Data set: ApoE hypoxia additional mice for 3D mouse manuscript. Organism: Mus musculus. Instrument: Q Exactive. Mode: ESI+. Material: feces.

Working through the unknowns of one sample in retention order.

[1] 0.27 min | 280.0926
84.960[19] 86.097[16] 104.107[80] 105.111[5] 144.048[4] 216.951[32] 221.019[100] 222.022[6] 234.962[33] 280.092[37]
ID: Losses from the precursor: C3H9N to 221.019. Small ions: 86.097 C5H12N+. Possible markers: 86.097 (leucine or isoleucine immonium).

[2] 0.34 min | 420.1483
72.081[2](C4H10N+) 84.081[1](C5H10N+) 86.097[2](C5H12N+) 104.107[1](C5H14NO+) 130.087[1](C6H12NO2+) 147.113[1] 173.129[2] 258.095[13](C9H17NNaO6+ (C6H10O5 lost)) 259.099[2] 420.149[100](C15H27NNaO11+ precursor)
ID: Likely formula C15H27NO11 ([M+Na]+, ion C15H27NNaO11+). A better scan would help confirm this.
Chance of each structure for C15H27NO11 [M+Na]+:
- COC1OC(CO)C(O)C(OC2OC(CO)C(O)C(O)C2O)C1NC(C)=O, p=0.11
- beta-Galp-(1->4)-GlcpNAc-OMe, COC1OC(CO)C(OC2OC(CO)C(O)C(O)C2O)C(O)C1NC(C)=O, p=0.03
- other, p=0.86

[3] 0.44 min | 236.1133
70.066[54] 72.081[66] 84.081[43] 86.097[85] 126.056[30] 154.942[32] 159.066[77](C7H11O4+ (C2H7NO2 lost)) 172.953[100] 190.964[35] 195.969[31]
ID: The ion is C9H18NO6+.

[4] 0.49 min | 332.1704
85.029[100](C4H5O2+) 86.097[47](C5H12N+) 125.060[17](C7H9O2+) 135.045[23](C8H7O2+ (C7H19NO5 lost)) 153.055[21](C8H9O3+ (C7H17NO4 lost)) 157.134[23] 171.066[62](C8H11O4+ (C7H15NO3 lost)) 173.129[24] 187.145[25] 332.171[82](C15H26NO7+ precursor)
ID: Tentatively the lipid CAR 8:2;O3 (C15H25NO7, [M+H]+).

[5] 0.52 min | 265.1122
86.097[4](C5H12N+ (C7H5N3OS lost)) 117.055[7] 120.045[7](C7H6NO+ (C5H11N3S lost)) 120.081[40](C8H10N+ (C4H7N3OS lost)) 122.072[91](C6H8N3+ (C6H9NOS lost)) 123.075[6] 144.048[21](C6H10NOS+ (C6H7N3 lost)) 149.033[7] 150.078[100] 151.081[4]
ID: The ion is C12H17N4OS+. Class: Diazines.

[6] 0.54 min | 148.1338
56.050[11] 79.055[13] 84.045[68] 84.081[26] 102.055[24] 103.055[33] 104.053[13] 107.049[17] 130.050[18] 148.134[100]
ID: Best ion formula, uncertain: C7H18NO2+. This spectrum alone may not be enough to confirm it. Much of the strong signal is not assigned to this ion.

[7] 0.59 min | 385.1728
70.066[44](C4H8N+) 90.055[7](C3H8NO2+) 110.072[7](C5H8N3+) 116.071[100](C5H10NO2+) 175.120[10](C6H15N4O2+) 181.062[6](C8H9N2O3+) 187.109[9](C8H15N2O3+ (C8H10N2O4 lost)) 199.072[46](C8H11N2O4+ (C8H14N2O3 lost)) 217.119[7](C9H17N2O4+ (C7H8N2O3 lost)) 220.119[13](C9H18NO5+ (C7H7N3O2 lost))
ID: Likely formula C16H24N4O7 ([M+H]+, ion C16H25N4O7+).

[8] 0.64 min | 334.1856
60.081[23](C3H10N+) 85.029[84](C4H5O2+) 86.097[27](C5H12N+) 109.065[16](C7H9O+) 137.061[67](C8H9O2+ (C7H19NO5 lost)) 155.071[15](C8H11O3+ (C7H17NO4 lost)) 173.082[24](C8H13O4+ (C7H15NO3 lost)) 187.145[19] 211.097[21] 334.187[100](C15H28NO7+ precursor)
ID: Probably CAR 8:1;O3, C15H27NO7, as [M+H]+.

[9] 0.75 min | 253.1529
70.066[19](C4H8N+ (C7H14NNaO3 lost)) 72.081[13](C4H10N+ (C7H12NNaO3 lost)) 84.081[18](C5H10N+ (C6H12NNaO3 lost)) 86.097[18](C5H12N+ (C6H10NNaO3 lost)) 110.072[17] 120.081[39](C8H10N+ (C3H12NNaO3 lost)) 140.069[27](C5H11NNaO2+ (C6H11NO lost)) 154.084[14](C6H13NNaO2+ (C5H9NO lost)) 156.077[12] 253.153[100](C11H22N2NaO3+ precursor)
ID: Likely formula C11H22N2O3 ([M+Na]+, ion C11H22N2NaO3+). Class: Carboxylic acids and derivatives. A better scan would help confirm this.

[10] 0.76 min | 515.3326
70.066[67](C4H8N+) 72.081[19](C4H10N+) 86.097[100](C5H12N+) 131.119[26](C6H15N2O+) 155.082[14](C7H11N2O2+) 158.093[23](C6H12N3O2+) 175.120[42](C6H15N4O2+) 242.151[21](C11H20N3O3+) 302.135[33](C12H20N3O6+) 515.332[100](C22H43N8O6+ precursor)
ID: Likely formula C22H42N8O6 ([M+H]+, ion C22H43N8O6+).

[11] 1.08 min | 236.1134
57.034[7](C3H5O+ (C6H13NO5 lost)) 70.066[6] 86.097[13] 120.081[87] 159.066[71](C7H11O4+ (C2H7NO2 lost)) 160.069[5] 166.087[100] 167.090[6] 172.953[10] 191.119[6]
ID: The ion is C9H18NO6+.

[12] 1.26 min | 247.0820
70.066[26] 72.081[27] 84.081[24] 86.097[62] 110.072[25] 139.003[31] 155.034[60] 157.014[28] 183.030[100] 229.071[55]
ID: Losses from the precursor: H2O to 229.071. Small ions: 157.014 C6H5O5+, 155.034 C7H7O4+, 110.072 C5H8N3+, 84.081 C5H10N+, 72.081 C4H10N+, 70.066 C4H8N+. Possible markers: 110.072 (histidine immonium), 84.081 (lysine or pipecolate immonium), 70.066 (proline immonium).

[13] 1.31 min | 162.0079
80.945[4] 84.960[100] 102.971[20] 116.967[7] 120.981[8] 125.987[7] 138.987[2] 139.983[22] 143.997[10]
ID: Likely inorganic or metal-containing ion.

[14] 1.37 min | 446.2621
70.066[21](C4H8N+) 72.081[58](C4H10N+) 86.097[100](C5H12N+) 102.055[28](C4H8NO2+) 173.093[13](C7H13N2O3+) 201.124[22](C9H17N2O3+) 215.140[12](C10H19N2O3+) 229.119[22](C10H17N2O4+) 243.134[11](C11H19N2O4+) 247.129[11](C10H19N2O5+ (C9H17N3O2 lost))
ID: Likely formula C19H35N5O7 ([M+H]+, ion C19H36N5O7+). A better scan would help confirm this.

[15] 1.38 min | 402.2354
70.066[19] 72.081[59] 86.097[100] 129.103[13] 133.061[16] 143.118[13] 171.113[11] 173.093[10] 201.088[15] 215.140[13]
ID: Small ions: 173.093 C7H13N2O3+, 171.113 C8H15N2O2+, 143.118 C7H15N2O+, 129.103 C6H13N2O+, 86.097 C5H12N+, 72.081 C4H10N+, 70.066 C4H8N+. Possible markers: 86.097 (leucine or isoleucine immonium), 70.066 (proline immonium). Tentative formulas, best first: C17H32N5O6+ (score 0.38, explains 100%).

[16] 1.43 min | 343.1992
70.066[100](C4H8N+) 72.081[59](C4H10N+) 86.097[49](C5H12N+) 116.071[16](C5H10NO2+) 129.103[14](C6H13N2O+) 178.073[26] 212.104[14](C9H14N3O3+ (C6H13NO2 lost)) 229.155[22](C11H21N2O3+ (C4H6N2O2 lost)) 267.135[15](C13H19N2O4+ (C2H8N2O lost)) 309.145[17]
ID: Likely formula C15H26N4O5 ([M+H]+, ion C15H27N4O5+).

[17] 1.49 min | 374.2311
70.066[3] 72.081[7](C4H10N+) 86.097[100](C5H12N+) 87.100[5] 129.103[5](C6H13N2O+) 148.061[9](C5H10NO4+) 199.182[29](C11H23N2O+ (C6H9NO5 lost)) 200.185[4] 227.176[13](C12H23N2O2+ (C5H9NO4 lost)) 261.145[8](C11H21N2O5+ (C6H11NO lost))
ID: Tentatively Ile-Ile-Glu, CCC(C)C(N)C(=O)NC(C(=O)NC(CCC(=O)O)C(=O)O)C(C)CC or a related isomer (C17H31N3O6, [M+H]+).
Chance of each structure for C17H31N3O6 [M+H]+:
- Ile-Ile-Glu, CCC(C)C(N)C(=O)NC(C(=O)NC(CCC(=O)O)C(=O)O)C(C)CC, p=0.16
- Leu-Leu-Glu, CC(C)CC(N)C(=O)NC(CC(C)C)C(=O)NC(CCC(=O)O)C(=O)O, p=0.10
- Ile-Leu-Glu, CCC(C)C(N)C(=O)NC(CC(C)C)C(=O)NC(CCC(=O)O)C(=O)O, p=0.07
- Leu-Ile-Glu, CCC(C)C(NC(=O)C(N)CC(C)C)C(=O)NC(CCC(=O)O)C(=O)O, p=0.05
- other, p=0.62

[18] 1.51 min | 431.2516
70.066[20](C4H8N+) 72.081[56](C4H10N+) 86.097[100](C5H12N+) 110.072[16](C5H8N3+) 122.072[14](C6H8N3+) 148.061[19](C5H10NO4+) 157.134[34](C8H17N2O+) 185.129[26](C9H17N2O2+) 217.119[13](C9H17N2O4+) 247.129[30](C10H19N2O5+ (C9H16N2O2 lost))
ID: Likely formula C19H34N4O7 ([M+H]+, ion C19H35N4O7+).

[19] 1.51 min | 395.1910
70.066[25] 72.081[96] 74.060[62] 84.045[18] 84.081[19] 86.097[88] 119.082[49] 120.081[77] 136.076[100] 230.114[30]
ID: Small ions: 136.076 C8H10NO+, 120.081 C8H10N+, 119.082 C4H11N2O2+, 86.097 C5H12N+, 84.081 C5H10N+, 84.045 C4H6NO+, 74.060 C3H8NO+, 72.081 C4H10N+, 70.066 C4H8N+. Possible markers: 136.076 (tyrosine immonium), 120.081 (phenylalanine immonium), 86.097 (leucine or isoleucine immonium).

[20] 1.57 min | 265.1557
72.081[9](C4H10N+ (C10H11NO3 lost)) 86.097[19](C5H12N+ (C9H9NO3 lost)) 107.086[6](C8H11+ (C6H10N2O3 lost)) 120.081[100](C8H10N+ (C6H11NO3 lost)) 121.085[9] 122.072[30] 144.048[7] 149.097[7](C10H13O+ (C4H8N2O2 lost)) 154.084[7] 231.069[6]
ID: Likely Phenylalanylvaline, CC(C)C(NC(=O)C(N)Cc1ccccc1)C(=O)O or a close isomer (C14H20N2O3, [M+H]+). Class: Carboxylic acids and derivatives.
Chance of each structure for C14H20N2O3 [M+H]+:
- Phenylalanylvaline, CC(C)C(NC(=O)C(N)Cc1ccccc1)C(=O)O, p=0.86
- other, p=0.14

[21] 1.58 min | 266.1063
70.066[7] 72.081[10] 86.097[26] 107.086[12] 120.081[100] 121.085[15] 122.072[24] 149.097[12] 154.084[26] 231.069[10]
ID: Losses from the precursor: H2O + NH3 to 231.069. Small ions: 149.097 C10H13O+, 122.072 C6H8N3+, 120.081 C8H10N+, 107.086 C8H11+, 86.097 C5H12N+, 72.081 C4H10N+, 70.066 C4H8N+. Possible markers: 120.081 (phenylalanine immonium), 86.097 (leucine or isoleucine immonium).

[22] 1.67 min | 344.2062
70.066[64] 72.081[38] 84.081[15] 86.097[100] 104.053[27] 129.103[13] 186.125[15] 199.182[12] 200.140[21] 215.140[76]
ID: Small ions: 129.103 C6H13N2O+, 86.097 C5H12N+, 84.081 C5H10N+, 72.081 C4H10N+, 70.066 C4H8N+. Possible markers: 84.081 (lysine or pipecolate immonium), 70.066 (proline immonium).

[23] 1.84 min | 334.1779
70.066[100](C4H8N+) 72.081[17](C4H10N+) 86.097[72](C5H12N+) 110.072[9](C5H8N3+) 120.081[13](C8H10N+) 129.103[13](C6H13N2O+) 141.103[35](C7H13N2O+ (C10H11NO3 lost)) 157.134[27](C8H17N2O+ (C9H7NO3 lost)) 169.098[30](C8H13N2O2+ (C9H11NO2 lost)) 185.129[9](C9H17N2O2+ (C8H7NO2 lost))
ID: Best ion formula, uncertain: C17H24N3O4+.

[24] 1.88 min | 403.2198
70.066[26](C4H8N+) 72.081[81](C4H10N+) 84.081[9](C5H10N+) 86.097[100](C5H12N+) 104.053[12] 110.072[13](C5H8N3+) 129.103[8](C6H13N2O+) 143.119[8](C7H15N2O+) 215.140[8](C10H19N2O3+ (C7H12N2O4 lost)) 231.171[8](C11H23N2O3+ (C6H8N2O4 lost))
ID: Likely formula C17H30N4O7 ([M+H]+, ion C17H31N4O7+).

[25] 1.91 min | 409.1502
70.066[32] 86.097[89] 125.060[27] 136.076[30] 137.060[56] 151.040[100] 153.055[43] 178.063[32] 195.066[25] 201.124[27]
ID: Small ions: 153.055 C8H9O3+, 137.060 C8H9O2+, 136.076 C8H10NO+, 125.060 C7H9O2+, 86.097 C5H12N+, 70.066 C4H8N+. Possible markers: 136.076 (tyrosine immonium), 86.097 (leucine or isoleucine immonium), 70.066 (proline immonium).

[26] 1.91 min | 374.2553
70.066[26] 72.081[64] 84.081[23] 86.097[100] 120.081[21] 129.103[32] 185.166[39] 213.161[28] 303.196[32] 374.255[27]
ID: Small ions: 129.103 C6H13N2O+, 120.081 C8H10N+, 86.097 C5H12N+, 84.081 C5H10N+, 72.081 C4H10N+, 70.066 C4H8N+. Possible markers: 120.081 (phenylalanine immonium), 86.097 (leucine or isoleucine immonium), 84.081 (lysine or pipecolate immonium). Tentative formulas, best first: C20H32N5O2+ (score 0.17, explains 84%).

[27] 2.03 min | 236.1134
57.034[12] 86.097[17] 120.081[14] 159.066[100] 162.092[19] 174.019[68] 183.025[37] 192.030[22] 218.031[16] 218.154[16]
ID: Tentatively triacetin, CC(=O)OCC(COC(C)=O)OC(C)=O (C9H14O6, [M+NH4]+). Much of the strong signal is not assigned to this ion.

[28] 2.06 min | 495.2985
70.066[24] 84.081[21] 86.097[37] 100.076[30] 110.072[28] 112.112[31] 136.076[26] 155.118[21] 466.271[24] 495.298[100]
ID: Small ions: 155.118 C8H15N2O+, 136.076 C8H10NO+, 112.112 C7H14N+, 110.072 C5H8N3+, 100.076 C5H10NO+, 86.097 C5H12N+, 84.081 C5H10N+, 70.066 C4H8N+. Possible markers: 136.076 (tyrosine immonium), 110.072 (histidine immonium), 84.081 (lysine or pipecolate immonium). Tentative formulas, best first: C21H39N10O2S+ (score 0.29, explains 100%); C28H39N4O4+ (score 0.21, explains 100%).

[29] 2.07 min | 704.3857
70.066[82](C4H8N+) 74.060[27](C3H8NO+) 86.097[61](C5H12N+) 87.056[14](C3H7N2O+) 171.077[29](C7H11N2O3+) 183.150[100](C10H19N2O+) 189.088[13](C7H13N2O4+) 198.088[16](C8H12N3O3+) 211.145[51](C11H19N2O2+) 328.224[60](C16H30N3O4+)
ID: Best ion formula, uncertain: C30H54N7O12+.

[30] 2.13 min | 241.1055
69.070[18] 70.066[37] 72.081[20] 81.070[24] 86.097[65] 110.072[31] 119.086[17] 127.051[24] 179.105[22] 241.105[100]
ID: Small ions: 110.072 C5H8N3+, 86.097 C5H12N+, 81.070 C6H9+, 72.081 C4H10N+, 70.066 C4H8N+, 69.070 C5H9+. Possible markers: 110.072 (histidine immonium), 86.097 (leucine or isoleucine immonium), 70.066 (proline immonium). Tentative formulas, best first: C8H13N6O3+ (score 0.31, explains 76%).
